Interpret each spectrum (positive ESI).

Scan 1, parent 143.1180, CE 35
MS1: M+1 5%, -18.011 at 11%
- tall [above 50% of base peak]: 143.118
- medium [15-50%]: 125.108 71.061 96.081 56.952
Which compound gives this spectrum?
Likely formula C7H14N2O ([M+H]+, ion C7H15N2O+). Estimated probability 0.75. Eluted at 21.3 min.
Assigned peaks: 71.061 C3H7N2+ loss of C4H8O | 96.081 C6H10N+ loss of CH5NO | 125.108 C7H13N2+ loss of H2O | 143.118 precursor
Ranked candidates for C7H14N2O [M+H]+: 1-amino-3-ethenylpiperidin-3-ol, C=CC1(O)CCCN(N)C1, p=0.08 | 1,2,3,3a,4,5,6,7-octahydropyrazolo[1,5-a]pyridin-4-ol, OC1CCCN2NCCC12, p=0.05 | OCC1NCC2CNCC21, p=0.03 | not listed, p=0.84

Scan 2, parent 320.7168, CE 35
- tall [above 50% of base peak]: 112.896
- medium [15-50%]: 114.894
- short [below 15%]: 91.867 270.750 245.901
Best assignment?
Reads as inorganic or metal-containing ion. Estimated probability 0.65. Eluted at 21.3 min.

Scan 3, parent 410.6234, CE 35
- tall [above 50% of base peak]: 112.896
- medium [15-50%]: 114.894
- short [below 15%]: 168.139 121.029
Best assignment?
Reads as inorganic or metal-containing ion. Estimated probability 0.65. Eluted at 21.3 min.

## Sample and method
Species: Vibrio cholerae
Mass spectrometer: Thermo Fusion Orbitrap
Material: bacterial cells
Method: hilic pos
Strain: N16961 background
Run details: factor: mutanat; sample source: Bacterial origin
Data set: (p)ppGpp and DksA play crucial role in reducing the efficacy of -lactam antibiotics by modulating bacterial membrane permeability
